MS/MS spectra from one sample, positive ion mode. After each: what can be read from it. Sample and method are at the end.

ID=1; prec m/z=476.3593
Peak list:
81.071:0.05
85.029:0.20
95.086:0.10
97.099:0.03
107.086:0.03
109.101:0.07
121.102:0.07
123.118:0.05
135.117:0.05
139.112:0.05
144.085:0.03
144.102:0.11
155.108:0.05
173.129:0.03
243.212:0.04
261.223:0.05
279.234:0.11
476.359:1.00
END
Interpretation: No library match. Tentative formulas, best first: C25H50NO7+ (score 0.55, explains 78%). Under C25H50NO7+: main product ions: 261.223 C18H29O+, 243.212 C18H27+, 155.108 C9H15O2+, 139.112 C9H15O+, 135.117 C10H15+, 123.118 C9H15+, 121.102 C9H13+, 109.101 C8H13+, 107.086 C8H11+, 95.086 C7H11+, 85.029 C4H5O2+, 81.071 C6H9+. Retention 246 s.

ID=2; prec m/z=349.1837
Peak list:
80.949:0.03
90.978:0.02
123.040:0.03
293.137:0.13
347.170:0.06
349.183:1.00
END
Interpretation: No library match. Tentative formulas, best first: C14H30NaO8+ (score 0.11, explains 56%). Retention 722 s.

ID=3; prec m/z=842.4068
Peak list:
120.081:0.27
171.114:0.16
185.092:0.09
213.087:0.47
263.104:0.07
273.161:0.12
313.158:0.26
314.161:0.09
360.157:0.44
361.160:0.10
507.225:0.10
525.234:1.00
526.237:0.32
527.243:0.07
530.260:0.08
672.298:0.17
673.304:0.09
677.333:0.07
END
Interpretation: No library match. No formula scored well. Fragments with one fitting formula: 120.081 C8H10N+. Commonly read as 120.081 (phenylalanine immonium), though other structures fit. Retention 262 s.

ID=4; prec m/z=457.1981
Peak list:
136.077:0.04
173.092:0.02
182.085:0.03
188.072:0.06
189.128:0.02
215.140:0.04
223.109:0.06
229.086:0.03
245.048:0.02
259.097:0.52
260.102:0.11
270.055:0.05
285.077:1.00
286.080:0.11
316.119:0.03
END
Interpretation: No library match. Tentative formulas, best first: C24H29N2O7+ (score 0.40, explains 98%). Retention 186 s.

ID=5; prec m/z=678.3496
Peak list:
126.024:0.12
177.054:0.09
181.050:0.10 = C9H9O4+
208.063:0.08
227.145:0.11 = C16H19O+
319.233:0.08 = C17H35O3S+
337.254:0.32 = C24H33O+
338.257:0.15
387.246:0.07
462.269:1.00
463.273:0.42
464.253:0.07 = C21H38NO10+
480.282:0.20
481.281:0.09
497.276:0.14
498.283:0.10
515.283:0.09 = C30H43O5S+
678.352:0.11 = C32H56NO12S+ (precursor)
END
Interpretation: Ion formula probably C32H56NO12S+. A better scan would help confirm this. Retention 252 s.
Possible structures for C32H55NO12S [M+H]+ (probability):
CC(CCC(=O)NCCS(=O)(=O)O)C1CCC2C3C(O)CC4CC(OC5OC(CO)C(O)C(O)C5O)CCC4(C)C3CC(O)C12C, p=0.27
none of these, p=0.73

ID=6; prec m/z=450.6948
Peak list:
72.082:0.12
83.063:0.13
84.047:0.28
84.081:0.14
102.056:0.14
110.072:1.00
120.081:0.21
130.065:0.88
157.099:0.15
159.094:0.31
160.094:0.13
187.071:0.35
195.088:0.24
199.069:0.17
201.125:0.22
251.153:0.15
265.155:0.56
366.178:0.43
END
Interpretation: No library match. No formula scored well. Fragments with one fitting formula: 130.065 C9H8N+, 120.081 C8H10N+, 102.056 C4H8NO2+, 84.081 C5H10N+, 72.082 C4H10N+. Commonly read as 130.065 (indole methylene), 120.081 (phenylalanine immonium), though other structures fit. Retention 169 s.

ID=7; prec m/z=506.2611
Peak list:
120.082:0.22 = C8H10N+
130.066:0.41 = C9H8N+
132.081:0.70 = C9H10N+
137.060:0.49
159.091:0.46
175.075:0.38 = C9H9N3O+•
177.058:0.24 = C13H7N+•
187.088:0.66 = C11H11N2O+
215.140:0.34 = C10H19N2O3+
233.150:0.33 = C10H21N2O4+
246.123:1.00
247.126:0.25
255.067:0.34
255.116:0.24 = C15H15N2O2+
274.120:0.43 = C14H16N3O3+
279.101:0.19
301.071:0.29 = C16H13O6+
504.279:0.20
END
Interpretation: Ion formula probably C24H36N5O7+. Retention 212 s.

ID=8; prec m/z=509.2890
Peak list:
85.029:0.15 = C4H5O2+
126.023:0.30 = C2H8NO3S+
144.103:0.13 = C7H14NO2+
145.103:0.07 = C11H13+
159.092:0.08 = C10H11N2+
177.165:0.07 = C13H21+
195.003:0.19
241.180:0.19 = C14H25O3+
259.193:0.19 = C14H27O4+
297.206:0.10
307.243:0.07 = C15H35N2O2S+
330.174:0.18 = C16H28NO4S+
335.223:0.18 = C20H31O4+
348.184:0.13 = C16H30NO5S+
383.293:0.13 = C21H39N2O4+
384.275:0.87 = C21H38NO5+
385.280:0.22
509.289:1.00 = C23H45N2O8S+ (precursor)
END
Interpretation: C23H45N2O8S+; most likely C23H44N2O8S as [M+H]+. No structure assigned. A better scan would help confirm this. Retention 247 s.
Possible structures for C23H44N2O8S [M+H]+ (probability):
C[N+](C)(C)CC(CC(=O)[O-])OC(=O)CCCCCCCCCCCCC(=O)NCCS(=O)(=O)O (in silico), p=0.18
none of these, p=0.82

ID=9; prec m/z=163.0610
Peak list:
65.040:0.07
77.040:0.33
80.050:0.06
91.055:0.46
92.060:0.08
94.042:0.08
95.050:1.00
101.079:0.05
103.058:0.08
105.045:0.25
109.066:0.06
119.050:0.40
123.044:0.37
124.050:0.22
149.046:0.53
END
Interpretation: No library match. Tentative formulas, best first: C7H7N4O+ (score 0.43, explains 76%). Fragments with one fitting formula: 105.045 C6H5N2+, 80.050 C5H6N+. Retention 20 s.

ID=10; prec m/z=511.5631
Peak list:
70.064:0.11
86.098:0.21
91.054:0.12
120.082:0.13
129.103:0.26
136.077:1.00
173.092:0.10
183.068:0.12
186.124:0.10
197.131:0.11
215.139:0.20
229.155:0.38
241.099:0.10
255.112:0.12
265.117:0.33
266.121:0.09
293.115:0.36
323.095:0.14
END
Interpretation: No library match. No formula scored well. Fragments with one fitting formula: 136.077 C8H10NO+, 120.082 C8H10N+, 91.054 C7H7+. Commonly read as 136.077 (tyrosine immonium), though other structures fit. Retention 209 s.

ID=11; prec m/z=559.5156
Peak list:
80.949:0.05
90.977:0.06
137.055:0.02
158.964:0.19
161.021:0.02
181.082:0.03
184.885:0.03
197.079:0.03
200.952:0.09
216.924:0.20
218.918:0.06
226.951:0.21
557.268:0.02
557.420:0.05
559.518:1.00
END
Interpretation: Likely inorganic or metal-containing ion. Retention 628 s.

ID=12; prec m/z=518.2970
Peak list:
70.067:0.13
86.098:0.43 = C5H12N+
115.051:0.17 = C4H7N2O2+
132.081:0.34 = C9H10N+
159.092:0.14 = C10H11N2+
171.114:0.12 = C8H15N2O2+
185.166:0.32 = C10H21N2O+
187.086:0.66 = C9H9N5+•
199.109:0.21 = C9H15N2O3+
227.103:0.26
238.121:0.12 = C11H16N3O3+
245.188:0.19 = C12H25N2O3+
246.124:1.00 = C13H16N3O2+
247.132:0.18 = C10H19N2O5+
271.062:0.21
274.120:0.92 = C14H16N3O3+
337.251:0.17 = C19H33N2O3+
340.184:0.12 = C23H22N3+
END
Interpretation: C26H40N5O6+; most likely C26H39N5O6 as [M+H]+. No structure assigned. A better scan would help confirm this. Retention 235 s.

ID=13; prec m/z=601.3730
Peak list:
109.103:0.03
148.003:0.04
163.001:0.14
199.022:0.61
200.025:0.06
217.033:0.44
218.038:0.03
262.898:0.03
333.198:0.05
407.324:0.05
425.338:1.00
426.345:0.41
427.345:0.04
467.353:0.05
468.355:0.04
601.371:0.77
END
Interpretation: Ion formula C33H54NaO8+; adduct and structure open. Another ion of the same compound would help confirm this. Retention 400 s.

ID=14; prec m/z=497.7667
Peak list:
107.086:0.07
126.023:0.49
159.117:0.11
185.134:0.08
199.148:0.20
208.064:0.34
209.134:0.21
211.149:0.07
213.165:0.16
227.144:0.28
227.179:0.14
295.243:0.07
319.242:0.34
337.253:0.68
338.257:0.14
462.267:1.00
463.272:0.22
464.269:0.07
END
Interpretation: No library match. No formula scored well. Fragments with one fitting formula: 107.086 C8H11+. Retention 236 s.

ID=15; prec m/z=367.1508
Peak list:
130.067:0.33 = C9H8N+
132.081:0.24 = C9H10N+
136.063:0.12 = C7H8N2O+•
144.082:0.46 = C10H10N+
146.061:0.75 = C9H8NO+
156.081:0.37 = C11H10N+
162.078:0.16
168.082:0.15 = C12H10N+
170.060:0.13
183.093:0.16 = C12H11N2+
188.070:1.00
189.076:0.14
218.066:0.15 = C8H12NO6+
229.098:0.33 = C13H13N2O2+
230.102:0.14
252.073:0.40
258.113:0.18 = C15H16NO3+
332.114:0.23 = C17H18NO6+ loss of H2O + NH3
END
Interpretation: Ion formula C17H23N2O7+; adduct and structure open. Retention 48 s.

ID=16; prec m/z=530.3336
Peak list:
72.082:0.09 = C4H10N+
86.098:0.15 = C5H12N+
127.087:1.00 = C6H11N2O+
130.061:0.09
132.081:0.18 = C9H10N+
148.006:0.40
159.092:0.44 = C10H11N2+
187.088:0.42 = C11H11N2O+
245.186:0.16
258.161:0.80 = C15H20N3O+
259.164:0.22
262.176:0.13
272.176:0.26 = C16H22N3O+
286.156:0.88 = C16H20N3O2+
287.158:0.16
347.190:0.12
370.161:0.14
472.195:0.25
END
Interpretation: Ion formula probably C28H44N5O5+. Another ion of the same compound would help confirm this. Retention 247 s.

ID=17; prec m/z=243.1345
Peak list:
84.046:0.12 = C4H6NO+
84.082:0.08 = C5H10N+
86.098:0.36 = C5H12N+
103.054:0.08 = C8H7+
110.072:0.07
112.077:0.07 = C6H10NO+
113.108:0.16 = C6H13N2+
119.050:0.24 = C8H7O+
120.082:0.15 = C8H10N+
124.042:0.09
132.102:0.21 = C6H14NO2+
134.063:0.07
138.067:0.07
138.091:0.15
152.144:0.15 = C10H18N+ loss of CHNO4
165.056:1.00 = C9H9O3+ loss of C2H10N2O
166.058:0.13
225.161:0.08
END
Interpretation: Ion formula probably C11H19N2O4+. Retention 39 s.

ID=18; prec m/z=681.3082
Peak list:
127.041:0.08 = C6H7O3+
162.055:0.11 = C9H8NO2+
181.056:0.07
188.036:0.20 = C10H6NO3+
206.045:0.07
213.124:0.26 = C10H17N2O3+
226.111:0.06 = C12H12N5+
230.113:0.11 = C7H14N6O3+•
250.085:0.08
268.089:0.10
279.135:1.00 = C14H19N2O4+
280.138:0.16
286.105:0.23 = C11H16N3O6+
304.119:0.17
357.185:0.07
385.172:0.07
403.190:0.16 = C21H27N2O6+
472.244:0.10
END
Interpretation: C30H45N6O12+; most likely C30H44N6O12 as [M+H]+. No structure assigned. Retention 162 s.
Possible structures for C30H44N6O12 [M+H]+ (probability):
CC(C)C(NC(=O)C(CO)NC(=O)C(CO)NC(=O)C(N)CCC(=O)O)C(=O)N1CCCC1C(=O)NC(Cc1ccc(O)cc1)C(=O)O (in silico), p=0.17
none of these, p=0.83

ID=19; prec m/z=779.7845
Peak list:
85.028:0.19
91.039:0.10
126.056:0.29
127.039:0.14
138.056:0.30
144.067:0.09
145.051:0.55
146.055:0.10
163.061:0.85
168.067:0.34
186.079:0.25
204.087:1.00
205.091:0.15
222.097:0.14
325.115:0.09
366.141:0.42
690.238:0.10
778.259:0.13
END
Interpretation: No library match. No formula scored well. Fragments with one fitting formula: 168.067 C8H10NO3+, 144.067 C6H10NO3+, 91.039 C3H7O3+, 85.028 C4H5O2+. Retention 12 s.

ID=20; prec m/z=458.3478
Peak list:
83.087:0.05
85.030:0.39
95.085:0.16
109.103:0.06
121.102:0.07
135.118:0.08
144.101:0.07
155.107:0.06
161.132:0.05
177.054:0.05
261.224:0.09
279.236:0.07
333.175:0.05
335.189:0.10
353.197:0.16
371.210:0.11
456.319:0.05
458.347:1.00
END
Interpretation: Ion formula probably C25H48NO6+. Retention 284 s.

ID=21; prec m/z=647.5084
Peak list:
81.071:0.04 = C6H9+
95.087:0.07 = C7H11+
109.102:0.08 = C8H13+
121.102:0.04 = C9H13+
123.117:0.03
131.086:0.03
137.133:0.05 = C10H17+
155.107:0.04
161.133:0.06 = C12H17+
163.148:0.04
165.129:0.03
243.211:0.07 = C18H27+
261.222:0.22 = C18H29O+
262.228:0.05
279.233:1.00 = C18H31O2+
280.236:0.20
297.243:0.29 = C18H33O3+
298.247:0.06
END
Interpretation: Ion formula probably C36H71O9+. Retention 359 s.

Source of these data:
Organism: Mus musculus
Acquired on: maXis
Extract: 50% methanol
Material: feces
Health: healthy
Method: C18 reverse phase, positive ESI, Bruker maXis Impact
Sex: female
Time: day 0
Treatment: Salmonella infection
Dataset: SEED - Mouse Fecal Samples
Keywords: mouse, fecal, CMI, SEED
Repository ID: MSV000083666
